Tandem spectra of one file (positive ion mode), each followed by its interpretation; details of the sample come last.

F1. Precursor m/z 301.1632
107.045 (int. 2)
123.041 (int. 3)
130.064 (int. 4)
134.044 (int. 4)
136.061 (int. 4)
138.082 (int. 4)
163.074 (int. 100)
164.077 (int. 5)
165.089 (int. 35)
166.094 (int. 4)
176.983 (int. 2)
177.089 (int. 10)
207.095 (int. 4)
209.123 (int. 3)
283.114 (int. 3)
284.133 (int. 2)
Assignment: Ion C11H21N6O4+, likely [M+H]+ of C11H20N6O4; structure open. A better scan would help confirm this. (p = 0.88). Retention time: 2.3 min.
Peaks: 177.089 C6H13N2O4+ loss of C5H8N4; 163.074 C6H7N6+ loss of C5H14O4
Chance of each structure: COCNc1nc(N(CO)COC)nc(N(CO)COC)n1 as [M+H-H2O]+: 0.15; COCNc1nc(NC(C)=O)nc(N(COC)COC)n1 as [M+H]+: 0.06; COCN(CO)c1nc(NCO)nc(N(COC)COC)n1 as [M+H-H2O]+: 0.05; COCNc1nc(N(C)COC)nc(N(C=O)COC)n1 as [M+H]+: 0.03; other: 0.71

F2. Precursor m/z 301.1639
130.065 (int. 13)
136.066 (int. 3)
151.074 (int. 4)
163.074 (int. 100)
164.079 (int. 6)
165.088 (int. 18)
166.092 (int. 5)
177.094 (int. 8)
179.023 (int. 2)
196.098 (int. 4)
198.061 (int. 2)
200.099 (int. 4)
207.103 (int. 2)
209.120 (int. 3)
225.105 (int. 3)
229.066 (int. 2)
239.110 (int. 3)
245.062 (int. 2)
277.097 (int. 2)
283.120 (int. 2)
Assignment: Ion C11H21N6O4+, likely [M+H]+ of C11H20N6O4; structure open. (p = 0.90). Retention time: 2.4 min.
Chance of each structure: COCNc1nc(N(CO)COC)nc(N(CO)COC)n1 as [M+H-H2O]+: 0.18; COCNc1nc(NC(C)=O)nc(N(COC)COC)n1 as [M+H]+: 0.07; COCN(CO)c1nc(NCO)nc(N(COC)COC)n1 as [M+H-H2O]+: 0.06; COCNc1nc(N(C)COC)nc(N(C=O)COC)n1 as [M+H]+: 0.04; other: 0.65

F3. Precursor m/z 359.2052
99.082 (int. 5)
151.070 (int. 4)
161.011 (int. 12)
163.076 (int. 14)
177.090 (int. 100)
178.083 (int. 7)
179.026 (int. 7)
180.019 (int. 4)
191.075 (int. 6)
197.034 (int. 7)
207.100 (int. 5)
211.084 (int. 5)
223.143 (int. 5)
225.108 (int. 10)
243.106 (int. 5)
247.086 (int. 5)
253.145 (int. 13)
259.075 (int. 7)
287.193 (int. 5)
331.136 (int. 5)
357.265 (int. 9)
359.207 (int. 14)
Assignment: Tentatively COCN(CO)c1nc(N(COC)COC)nc(N(COC)COC)n1 or a related isomer (C14H28N6O6, [M+H-H2O]+). A better scan would help confirm this. (p = 0.69). Retention time: 2.4 min.
Peaks: 359.207 C14H27N6O5+ (precursor); 225.108 C8H13N6O2+ loss of C6H14O3; 223.143 C12H19N2O2+ loss of C2H8N4O3; 211.084 C8H11N4O3+ loss of C6H16N2O2; 178.083 C5H12N3O4+ loss of C9H15N3O; 163.076 C10H11O2+ loss of C4H16N6O3; 151.070 C4H11N2O4+; 99.082 C6H11O+
Chance of each structure for C14H28N6O6 [M+H-H2O]+: COCN(CO)c1nc(N(COC)COC)nc(N(COC)COC)n1: 0.27; other: 0.73

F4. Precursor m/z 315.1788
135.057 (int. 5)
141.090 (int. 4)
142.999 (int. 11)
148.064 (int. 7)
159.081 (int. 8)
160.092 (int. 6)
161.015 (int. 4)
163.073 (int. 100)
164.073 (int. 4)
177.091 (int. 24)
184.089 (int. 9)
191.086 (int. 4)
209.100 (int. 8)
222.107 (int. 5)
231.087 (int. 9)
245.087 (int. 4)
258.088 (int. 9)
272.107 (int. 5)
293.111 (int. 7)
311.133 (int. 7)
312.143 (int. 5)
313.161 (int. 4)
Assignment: Best ion formula, uncertain: C12H23N6O4+. This ion alone may not settle the call. (p = 0.54). Retention time: 2.4 min.
Peaks: 184.089 C11H10N3+ loss of CH13N3O4; 135.057 C7H7N2O+ loss of C5H16N4O3

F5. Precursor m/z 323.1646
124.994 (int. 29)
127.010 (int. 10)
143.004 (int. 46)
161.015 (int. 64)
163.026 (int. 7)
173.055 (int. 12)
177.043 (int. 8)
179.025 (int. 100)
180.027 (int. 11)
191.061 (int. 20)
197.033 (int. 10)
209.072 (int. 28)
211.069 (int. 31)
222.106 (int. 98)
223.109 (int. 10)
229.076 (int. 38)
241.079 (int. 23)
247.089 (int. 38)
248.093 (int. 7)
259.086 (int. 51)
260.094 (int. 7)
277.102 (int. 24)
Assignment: Tentative formulas, best first: C13H27N2O5S+, score 0.13. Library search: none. Retention time: 2.5 min.

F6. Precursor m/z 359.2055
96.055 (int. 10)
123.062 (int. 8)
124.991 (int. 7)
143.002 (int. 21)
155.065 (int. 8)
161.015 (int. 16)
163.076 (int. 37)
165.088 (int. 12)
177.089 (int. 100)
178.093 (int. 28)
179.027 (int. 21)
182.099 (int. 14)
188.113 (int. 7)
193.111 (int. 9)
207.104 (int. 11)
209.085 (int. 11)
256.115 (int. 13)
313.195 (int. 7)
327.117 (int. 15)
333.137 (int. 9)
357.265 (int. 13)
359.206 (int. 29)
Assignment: Tentatively COCN(CO)c1nc(N(COC)COC)nc(N(COC)COC)n1 or a related isomer (C14H28N6O6, [M+H-H2O]+). A better scan would help confirm this. (p = 0.67). Retention time: 2.5 min.
Peaks: 359.206 C14H27N6O5+ (precursor); 313.195 C13H25N6O3+ loss of CH2O2; 188.113 C6H14N5O2+ loss of C8H13NO3; 163.076 C10H11O2+ loss of C4H16N6O3; 96.055 C4H6N3+
Chance of each structure for C14H28N6O6 [M+H-H2O]+: COCN(CO)c1nc(N(COC)COC)nc(N(COC)COC)n1: 0.27; other: 0.73

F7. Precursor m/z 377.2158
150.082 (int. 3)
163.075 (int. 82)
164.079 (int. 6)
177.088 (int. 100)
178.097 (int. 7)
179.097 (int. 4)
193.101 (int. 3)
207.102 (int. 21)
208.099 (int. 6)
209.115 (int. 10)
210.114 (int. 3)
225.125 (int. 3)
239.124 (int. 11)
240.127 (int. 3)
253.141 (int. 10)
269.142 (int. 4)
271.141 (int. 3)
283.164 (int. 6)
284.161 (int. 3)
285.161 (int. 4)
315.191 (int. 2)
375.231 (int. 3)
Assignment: Likely COCN(CO)c1nc(N(COC)COC)nc(N(COC)COC)n1 (C14H28N6O6, [M+H]+). (p = 0.85). Retention time: 2.6 min.
Peaks: 283.164 C9H23N4O6+ loss of C5H6N2; 253.141 C9H21N2O6+ loss of C5H8N4; 239.124 C8H19N2O6+ loss of C6H10N4; 209.115 C7H17N2O5+ loss of C7H12N4O; 208.099 C11H14NO3+ loss of C3H15N5O3; 178.097 C9H12N3O+ loss of C5H17N3O5
Chance of each structure for C14H28N6O6 [M+H]+: COCN(CO)c1nc(N(COC)COC)nc(N(COC)COC)n1: 0.85; COCN(COC)c1nc(N(COC)COC)nc(N(COC)OC)n1: 0.03; other: 0.12

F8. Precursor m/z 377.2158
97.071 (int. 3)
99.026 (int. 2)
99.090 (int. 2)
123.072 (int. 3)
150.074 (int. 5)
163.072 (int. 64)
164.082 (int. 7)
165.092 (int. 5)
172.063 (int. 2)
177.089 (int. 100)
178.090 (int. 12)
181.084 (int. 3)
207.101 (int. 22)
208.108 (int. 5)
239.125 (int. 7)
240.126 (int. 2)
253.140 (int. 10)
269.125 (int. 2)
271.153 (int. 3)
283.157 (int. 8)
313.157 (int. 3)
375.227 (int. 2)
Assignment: Likely COCN(CO)c1nc(N(COC)COC)nc(N(COC)COC)n1 (C14H28N6O6, [M+H]+). (p = 0.77). Retention time: 3.0 min.
Peaks: 253.140 C9H21N2O6+ loss of C5H8N4; 239.125 C8H19N2O6+ loss of C6H10N4; 165.092 C10H13O2+; 164.082 C8H10N3O+
Chance of each structure for C14H28N6O6 [M+H]+: COCN(CO)c1nc(N(COC)COC)nc(N(COC)COC)n1: 0.77; COCN(COC)c1nc(N(COC)COC)nc(N(COC)OC)n1: 0.05; other: 0.18

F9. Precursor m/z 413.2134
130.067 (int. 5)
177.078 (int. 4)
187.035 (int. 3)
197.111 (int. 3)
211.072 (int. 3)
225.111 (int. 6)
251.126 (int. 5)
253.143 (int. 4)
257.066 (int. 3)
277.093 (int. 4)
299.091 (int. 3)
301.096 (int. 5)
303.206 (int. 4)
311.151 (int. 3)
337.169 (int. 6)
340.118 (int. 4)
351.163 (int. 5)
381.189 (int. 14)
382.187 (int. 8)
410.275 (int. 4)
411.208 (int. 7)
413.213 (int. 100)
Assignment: Likely Hexa(methoxymethyl)melamine, COCN(COC)c1nc(N(COC)COC)nc(N(COC)COC)n1 (C15H30N6O6, [M+Na]+). This ion alone may not settle the call. (p = 0.71). Retention time: 3.1 min.
Peaks: 381.189 C14H26N6NaO5+ loss of CH4O; 351.163 C14H24N4NaO5+ loss of CH6N2O; 303.206 C13H27N4O4+ loss of C2H3N2NaO2; 130.067 C9H8N+

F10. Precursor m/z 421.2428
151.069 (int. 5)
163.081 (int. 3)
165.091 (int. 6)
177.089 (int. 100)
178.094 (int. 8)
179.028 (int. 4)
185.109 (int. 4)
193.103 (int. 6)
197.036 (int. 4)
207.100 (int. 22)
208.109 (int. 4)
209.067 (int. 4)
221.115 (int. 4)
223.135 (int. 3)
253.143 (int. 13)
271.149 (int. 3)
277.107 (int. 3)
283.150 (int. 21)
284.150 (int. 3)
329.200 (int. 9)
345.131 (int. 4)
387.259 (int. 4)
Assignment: Likely COCOCN(COC)c1nc(N(COC)COC)nc(N(COC)COC)n1 (C16H32N6O7, [M+H]+). (p = 0.72). Retention time: 3.5 min.
Peaks: 329.200 C11H29N4O7+ loss of C5H4N2; 283.150 C10H23N2O7+ loss of C6H10N4; 165.091 C10H13O2+
Chance of each structure for C16H32N6O7 [M+H]+: COCOCN(COC)c1nc(N(COC)COC)nc(N(COC)COC)n1: 0.72; other: 0.28

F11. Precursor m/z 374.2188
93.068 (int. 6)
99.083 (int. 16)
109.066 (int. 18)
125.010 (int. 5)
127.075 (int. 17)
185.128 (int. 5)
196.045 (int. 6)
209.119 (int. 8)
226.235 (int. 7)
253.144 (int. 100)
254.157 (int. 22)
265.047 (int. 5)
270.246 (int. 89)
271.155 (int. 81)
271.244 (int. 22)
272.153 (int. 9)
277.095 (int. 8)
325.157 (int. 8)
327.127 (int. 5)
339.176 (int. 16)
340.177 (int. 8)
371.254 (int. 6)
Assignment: Best ion formula, uncertain: C18H32NO7+. (p = 0.66). Retention time: 3.7 min.
Peaks: 340.177 C17H26NO6+ loss of CH6O; 272.153 C13H22NO5+ loss of C5H10O2; 271.155 C14H23O5+ loss of C4H9NO2; 254.157 C10H24NO6+ loss of C8H8O; 253.144 C14H21O4+ loss of C4H11NO3; 209.119 C12H17O3+ loss of C6H15NO4; 196.045 C5H10NO7+ loss of C13H22; 127.075 C7H11O2+; 125.010 C2H5O6+; 109.066 C7H9O+; 93.068 C7H9+

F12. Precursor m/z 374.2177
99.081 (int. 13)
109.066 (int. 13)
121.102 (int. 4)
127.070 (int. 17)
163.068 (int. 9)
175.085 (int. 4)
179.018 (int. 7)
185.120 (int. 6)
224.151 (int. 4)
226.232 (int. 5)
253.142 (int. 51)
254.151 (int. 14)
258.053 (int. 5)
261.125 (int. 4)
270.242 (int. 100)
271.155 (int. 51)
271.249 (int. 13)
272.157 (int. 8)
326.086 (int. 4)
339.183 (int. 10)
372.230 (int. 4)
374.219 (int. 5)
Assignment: Best ion formula, uncertain: C18H32NO7+. (p = 0.66). Retention time: 3.7 min.
Peaks: 374.219 C18H32NO7+ (precursor); 339.183 C18H27O6+ loss of H2O + NH3; 271.155 C14H23O5+ loss of C4H9NO2; 253.142 C14H21O4+ loss of C4H11NO3; 224.151 C9H22NO5+ loss of C9H10O2; 179.018 C5H7O7+ loss of C13H25N; 109.066 C7H9O+; 99.081 C6H11O+

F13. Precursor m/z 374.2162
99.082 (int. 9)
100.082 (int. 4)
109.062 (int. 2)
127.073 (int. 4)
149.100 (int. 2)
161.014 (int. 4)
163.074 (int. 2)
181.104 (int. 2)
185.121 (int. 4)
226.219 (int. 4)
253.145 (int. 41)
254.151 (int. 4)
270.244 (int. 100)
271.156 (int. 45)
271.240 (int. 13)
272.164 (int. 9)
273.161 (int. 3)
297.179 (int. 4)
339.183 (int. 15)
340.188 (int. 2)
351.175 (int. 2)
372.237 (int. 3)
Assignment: Best ion formula, uncertain: C18H32NO7+. (p = 0.66). Retention time: 3.8 min.
Peaks: 339.183 C18H27O6+ loss of H2O + NH3; 272.164 C17H22NO2+ loss of CH10O5; 271.156 C14H23O5+ loss of C4H9NO2; 253.145 C14H21O4+ loss of C4H11NO3; 226.219 C14H28NO+ loss of C4H4O6; 99.082 C6H11O+

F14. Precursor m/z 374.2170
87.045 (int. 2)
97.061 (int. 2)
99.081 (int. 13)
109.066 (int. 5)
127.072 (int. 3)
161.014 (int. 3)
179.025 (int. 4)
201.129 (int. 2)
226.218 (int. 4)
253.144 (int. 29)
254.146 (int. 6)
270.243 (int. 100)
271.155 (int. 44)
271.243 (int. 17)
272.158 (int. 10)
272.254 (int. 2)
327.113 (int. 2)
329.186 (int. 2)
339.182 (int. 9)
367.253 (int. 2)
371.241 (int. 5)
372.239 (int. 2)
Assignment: Best ion formula, uncertain: C18H32NO7+. (p = 0.66). Retention time: 3.9 min.
Peaks: 339.182 C18H27O6+ loss of H2O + NH3; 271.155 C14H23O5+ loss of C4H9NO2; 253.144 C14H21O4+ loss of C4H11NO3; 109.066 C7H9O+; 99.081 C6H11O+

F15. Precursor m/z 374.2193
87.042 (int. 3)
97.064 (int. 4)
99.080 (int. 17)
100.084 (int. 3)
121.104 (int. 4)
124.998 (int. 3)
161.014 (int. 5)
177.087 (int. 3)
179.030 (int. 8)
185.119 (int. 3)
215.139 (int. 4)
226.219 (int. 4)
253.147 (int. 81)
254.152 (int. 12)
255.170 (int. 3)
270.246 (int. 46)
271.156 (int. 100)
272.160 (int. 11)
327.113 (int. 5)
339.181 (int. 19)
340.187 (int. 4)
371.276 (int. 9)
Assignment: Best ion formula, uncertain: C18H32NO7+. (p = 0.66). Retention time: 4.2 min.
Peaks: 339.181 C18H27O6+ loss of H2O + NH3; 271.156 C14H23O5+ loss of C4H9NO2; 99.080 C6H11O+

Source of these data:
Source given for the study: Actinomyces
Mass spectrometer: micrOTOF-Q II
Treatment: monoculture
Study: Marine Actinos including LomC and Lym standards
